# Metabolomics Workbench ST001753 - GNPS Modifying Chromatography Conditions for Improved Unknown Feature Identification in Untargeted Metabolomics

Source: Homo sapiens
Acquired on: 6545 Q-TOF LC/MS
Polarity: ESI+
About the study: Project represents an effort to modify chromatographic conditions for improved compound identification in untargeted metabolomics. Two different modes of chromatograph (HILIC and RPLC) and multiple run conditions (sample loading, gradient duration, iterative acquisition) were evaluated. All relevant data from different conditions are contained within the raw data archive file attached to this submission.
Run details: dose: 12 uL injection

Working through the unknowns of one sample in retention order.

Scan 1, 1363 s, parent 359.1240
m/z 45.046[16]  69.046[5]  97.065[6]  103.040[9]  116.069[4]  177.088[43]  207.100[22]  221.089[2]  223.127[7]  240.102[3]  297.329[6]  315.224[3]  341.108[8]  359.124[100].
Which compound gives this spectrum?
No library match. Formula: undetermined. Fragments with one fitting formula: 103.040 C4H7O3+, 97.065 C6H9O+.

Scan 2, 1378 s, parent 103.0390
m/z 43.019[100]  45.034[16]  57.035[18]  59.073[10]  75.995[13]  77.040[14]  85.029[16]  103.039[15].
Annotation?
Tentatively Acetoacetic acid, CC(=O)CC(=O)O (C4H6O3, [M+H]+). (p = 0.59).
Fragment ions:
- 43.019 C2H3O+
- 45.034 C2H5O+
- 85.029 C4H5O2+
- 103.039 C4H7O3+ (precursor)
Structure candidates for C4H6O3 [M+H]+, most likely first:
- Acetoacetic acid, CC(=O)CC(=O)O: 0.59
- not listed: 0.41

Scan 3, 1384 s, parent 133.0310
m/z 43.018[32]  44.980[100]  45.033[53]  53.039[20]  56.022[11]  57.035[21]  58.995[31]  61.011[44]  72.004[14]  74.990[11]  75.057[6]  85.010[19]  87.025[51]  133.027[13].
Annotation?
Best ion formula, uncertain: C5H9O2S+. (p = 0.82).
Fragment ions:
- 43.018 C2H3O+
- 44.980 CHS+
- 45.033 C2H5O+
- 53.039 C4H5+
- 58.995 C2H3S+
- 61.011 C2H5S+
- 74.990 C2H3OS+
- 85.010 C4H5S+
- 87.025 C4H7S+
Structure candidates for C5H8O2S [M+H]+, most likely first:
- 2,4-dimethyl-1,3-oxathiolan-5-one, CC1OC(=O)C(C)S1: 0.13
- THTC, O=C(O)C1CCCS1: 0.04
- not listed: 0.83

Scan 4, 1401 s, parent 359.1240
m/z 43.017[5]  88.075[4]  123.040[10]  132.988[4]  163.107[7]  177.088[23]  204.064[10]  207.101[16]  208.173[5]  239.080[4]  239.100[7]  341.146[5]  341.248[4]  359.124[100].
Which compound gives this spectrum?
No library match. Formula candidates: C18H19N2O6+ (68% of fragment height). Fragments with one fitting formula: 163.107 C6H15N2O3+, 88.075 C4H10NO+, 43.017 C2H3O+.

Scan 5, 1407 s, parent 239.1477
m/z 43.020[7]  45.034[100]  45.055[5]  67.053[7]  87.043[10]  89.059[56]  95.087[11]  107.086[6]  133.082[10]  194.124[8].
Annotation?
[M+H]+ of C10H22O6; probably pentaethylene glycol, OCCOCCOCCOCCOCCO or a near isomer. Class: Organooxygen compounds. (p = 0.78).
Fragment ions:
- 45.034 C2H5O+
- 67.053 C5H7+
- 87.043 C4H7O2+
- 89.059 C4H9O2+
- 107.086 C8H11+
Structure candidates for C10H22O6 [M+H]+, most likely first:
- pentaethylene glycol, OCCOCCOCCOCCOCCO: 0.37
- not listed: 0.63

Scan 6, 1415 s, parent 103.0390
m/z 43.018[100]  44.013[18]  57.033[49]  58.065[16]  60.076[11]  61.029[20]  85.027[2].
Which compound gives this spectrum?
Tentatively Acetoacetic acid, CC(=O)CC(=O)O (C4H6O3, [M+H]+). (p = 0.59).
Fragment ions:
- 43.018 C2H3O+
- 57.033 C3H5O+
- 61.029 C2H5O2+
Structure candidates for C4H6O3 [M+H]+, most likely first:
- Acetoacetic acid, CC(=O)CC(=O)O: 0.59
- not listed: 0.41

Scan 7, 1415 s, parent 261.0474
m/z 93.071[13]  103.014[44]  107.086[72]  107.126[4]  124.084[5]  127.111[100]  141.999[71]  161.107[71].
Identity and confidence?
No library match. Formula: undetermined.

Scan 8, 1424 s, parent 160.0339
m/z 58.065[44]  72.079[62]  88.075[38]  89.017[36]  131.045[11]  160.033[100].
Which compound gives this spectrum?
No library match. Formula: undetermined.

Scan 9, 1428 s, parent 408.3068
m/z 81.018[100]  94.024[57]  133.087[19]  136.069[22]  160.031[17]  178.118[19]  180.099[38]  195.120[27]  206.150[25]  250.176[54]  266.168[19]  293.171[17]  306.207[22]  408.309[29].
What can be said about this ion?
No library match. Formula: undetermined.

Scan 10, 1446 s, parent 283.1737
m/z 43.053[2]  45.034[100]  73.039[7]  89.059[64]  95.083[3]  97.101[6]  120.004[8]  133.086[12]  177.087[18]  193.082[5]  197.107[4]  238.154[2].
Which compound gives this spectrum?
Tentatively Hexaethylene glycol, OCCOCCOCCOCCOCCOCCO (C12H26O7, [M+H]+). Class: Organooxygen compounds. (p = 0.68).
Fragment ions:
- 45.034 C2H5O+
- 89.059 C4H9O2+
- 97.101 C7H13+
- 133.086 C6H13O3+
Structure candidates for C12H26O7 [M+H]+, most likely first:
- Hexaethylene glycol, OCCOCCOCCOCCOCCOCCO: 0.68
- not listed: 0.32

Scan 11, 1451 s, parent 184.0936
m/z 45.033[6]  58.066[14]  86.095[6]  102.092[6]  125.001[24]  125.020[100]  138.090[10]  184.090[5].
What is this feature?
Tentatively Carnitine, C[N+](C)(C)CC(O)CC(=O)O or a related isomer (C7H15NO3, [M+Na]+). (p = 0.68).
Fragment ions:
- 45.033 C2H5O+
- 58.066 C3H8N+
- 86.095 C5H12N+
- 102.092 C5H12NO+
- 125.020 C4H6NaO3+
- 138.090 C6H13NNaO+
Structure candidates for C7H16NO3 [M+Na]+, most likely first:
- Carnitine, C[N+](C)(C)CC(O)CC(=O)O: 0.45
- not listed: 0.55

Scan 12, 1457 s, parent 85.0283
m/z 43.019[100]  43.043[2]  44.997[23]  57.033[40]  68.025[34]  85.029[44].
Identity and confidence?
Composition C4H5O2+; not identified further.

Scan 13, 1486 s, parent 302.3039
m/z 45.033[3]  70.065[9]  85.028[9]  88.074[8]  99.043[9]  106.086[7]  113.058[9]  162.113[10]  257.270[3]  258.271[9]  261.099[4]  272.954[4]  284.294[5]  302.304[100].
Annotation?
Best ion formula, uncertain: C18H40NO2+.

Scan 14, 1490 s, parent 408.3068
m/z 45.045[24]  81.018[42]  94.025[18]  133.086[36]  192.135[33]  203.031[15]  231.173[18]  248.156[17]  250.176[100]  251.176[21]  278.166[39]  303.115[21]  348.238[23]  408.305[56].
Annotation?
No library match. Formula: undetermined.

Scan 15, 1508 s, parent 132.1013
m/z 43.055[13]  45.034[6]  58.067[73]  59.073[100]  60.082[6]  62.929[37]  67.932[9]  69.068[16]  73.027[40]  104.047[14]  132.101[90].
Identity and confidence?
Composition C6H14NO2+; not identified further. A better scan would help confirm this.

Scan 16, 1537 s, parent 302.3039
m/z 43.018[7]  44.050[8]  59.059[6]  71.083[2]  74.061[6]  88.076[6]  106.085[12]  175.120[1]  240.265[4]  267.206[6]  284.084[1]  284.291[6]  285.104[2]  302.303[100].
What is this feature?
Composition C18H40NO2+; not identified further. (p = 0.99).
Fragment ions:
- 43.018 C2H3O+
- 44.050 C2H6N+
- 74.061 C3H8NO+
- 88.076 C4H10NO+
- 106.085 C4H12NO2+
- 302.303 C18H40NO2+ (precursor)
Structure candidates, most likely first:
- stearic acid, CCCCCCCCCCCCCCCCCC(=O)O as [M+NH4]+: 0.30
- 2,2'-(Tetradecylimino)diethanol, CCCCCCCCCCCCCCN(CCO)CCO as [M+H]+: 0.05
- not listed: 0.65

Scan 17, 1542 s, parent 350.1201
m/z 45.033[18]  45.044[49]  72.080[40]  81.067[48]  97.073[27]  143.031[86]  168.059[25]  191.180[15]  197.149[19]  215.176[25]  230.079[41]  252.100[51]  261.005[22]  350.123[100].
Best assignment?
Tentatively O=CC(NC(Cc1ccccc1)C(=O)O)C(O)C(O)C(O)CO or a related isomer (C15H21NO7, [M+Na]+). A better scan would help confirm this. (p = 0.53).
Fragment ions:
- 45.033 C2H5O+
- 72.080 C4H10N+
- 143.031 C4H8NaO4+
- 350.123 C15H21NNaO7+ (precursor)
Structure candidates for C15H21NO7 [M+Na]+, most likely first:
- O=CC(NC(Cc1ccccc1)C(=O)O)C(O)C(O)C(O)CO: 0.17
- not listed: 0.83

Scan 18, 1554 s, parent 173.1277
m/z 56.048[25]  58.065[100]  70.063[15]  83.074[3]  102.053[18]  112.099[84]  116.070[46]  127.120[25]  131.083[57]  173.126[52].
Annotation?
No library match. Formula: undetermined. Fragments with one fitting formula: 116.070 C5H10NO2+, 58.065 C3H8N+, 56.048 C3H6N+.

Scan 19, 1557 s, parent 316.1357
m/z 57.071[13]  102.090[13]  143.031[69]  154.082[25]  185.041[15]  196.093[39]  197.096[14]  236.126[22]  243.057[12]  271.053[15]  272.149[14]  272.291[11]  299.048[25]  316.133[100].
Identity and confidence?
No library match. Formula: undetermined.

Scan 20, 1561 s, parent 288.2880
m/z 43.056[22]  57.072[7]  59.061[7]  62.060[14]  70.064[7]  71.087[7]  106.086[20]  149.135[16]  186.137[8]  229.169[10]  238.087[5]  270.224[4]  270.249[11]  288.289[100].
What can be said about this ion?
Composition C17H38NO2+; not identified further.

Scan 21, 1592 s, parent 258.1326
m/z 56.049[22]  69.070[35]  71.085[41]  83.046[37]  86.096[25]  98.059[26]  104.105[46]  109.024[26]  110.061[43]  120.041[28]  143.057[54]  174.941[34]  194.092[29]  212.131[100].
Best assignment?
Best ion formula, uncertain: C12H20NO5+. A better scan would help confirm this. (p = 0.89).
Fragment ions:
- 56.049 C3H6N+
- 69.070 C5H9+
- 71.085 C5H11+
- 86.096 C5H12N+
- 98.059 C5H8NO+
- 110.061 C6H8NO+
- 194.092 C11H14O3+•

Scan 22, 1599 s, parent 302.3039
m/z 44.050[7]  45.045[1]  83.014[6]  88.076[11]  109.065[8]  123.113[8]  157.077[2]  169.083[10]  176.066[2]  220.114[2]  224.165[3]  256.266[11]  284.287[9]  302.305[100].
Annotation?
Best ion formula, uncertain: C18H40NO2+.

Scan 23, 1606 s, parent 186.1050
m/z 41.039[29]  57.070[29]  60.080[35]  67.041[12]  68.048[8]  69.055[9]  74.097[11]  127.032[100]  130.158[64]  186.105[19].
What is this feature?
Best ion formula, uncertain: C8H16N3S+. Possibly formed in the source. (p = 0.57).
Fragment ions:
- 41.039 C3H5+
- 57.070 C4H9+
- 60.080 C3H10N+
- 74.097 C4H12N+
- 127.032 C5H7N2S+
- 186.105 C8H16N3S+ (precursor)

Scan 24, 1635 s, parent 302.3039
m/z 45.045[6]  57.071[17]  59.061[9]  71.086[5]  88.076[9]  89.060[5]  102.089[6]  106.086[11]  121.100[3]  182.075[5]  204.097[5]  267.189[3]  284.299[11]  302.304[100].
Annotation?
Composition C18H40NO2+; not identified further.

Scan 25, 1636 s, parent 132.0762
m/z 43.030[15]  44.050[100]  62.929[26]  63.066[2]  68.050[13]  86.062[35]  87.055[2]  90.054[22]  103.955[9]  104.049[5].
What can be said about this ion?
Likely Creatine, CN(CC(=O)O)C(=N)N (C4H9N3O2, [M+H]+). Class: Carboxylic acids and derivatives. (p = 0.89).
Fragment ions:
- 44.050 C2H6N+
- 90.054 C3H8NO2+
Structure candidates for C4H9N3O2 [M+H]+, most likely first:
- Creatine, CN(CC(=O)O)C(=N)N: 0.89
- not listed: 0.11

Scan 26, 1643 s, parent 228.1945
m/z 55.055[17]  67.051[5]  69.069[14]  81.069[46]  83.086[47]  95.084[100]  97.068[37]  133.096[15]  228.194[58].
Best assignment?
Best ion formula, uncertain: C13H26NO2+. A better scan would help confirm this.

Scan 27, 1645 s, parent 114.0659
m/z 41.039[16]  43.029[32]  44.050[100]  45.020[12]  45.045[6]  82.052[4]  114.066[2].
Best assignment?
Tentatively Creatinine, CN1CC(=O)NC1=N or a related isomer (C4H7N3O, [M+H]+). (p = 0.68).
Fragment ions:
- 41.039 C3H5+
- 44.050 C2H6N+
- 114.066 C4H8N3O+ (precursor)
Structure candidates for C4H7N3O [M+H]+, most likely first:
- Creatinine, CN1CC(=O)NC1=N: 0.48
- not listed: 0.52

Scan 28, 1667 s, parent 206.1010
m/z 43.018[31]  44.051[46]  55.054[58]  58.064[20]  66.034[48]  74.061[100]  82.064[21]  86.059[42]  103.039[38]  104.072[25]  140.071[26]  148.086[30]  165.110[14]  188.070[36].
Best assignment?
Composition C8H16NO5+; not identified further. A better scan would help confirm this. (p = 0.95).
Fragment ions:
- 43.018 C2H3O+
- 55.054 C4H7+
- 58.064 C3H8N+
- 66.034 C4H4N+
- 74.061 C3H8NO+
- 103.039 C4H7O3+
- 140.071 C7H10NO2+

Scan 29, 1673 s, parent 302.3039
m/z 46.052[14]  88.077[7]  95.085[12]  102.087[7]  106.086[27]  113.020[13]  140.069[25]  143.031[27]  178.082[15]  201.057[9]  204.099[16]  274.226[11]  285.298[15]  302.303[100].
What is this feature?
Likely formula C18H39NO2 ([M+H]+, ion C18H40NO2+).
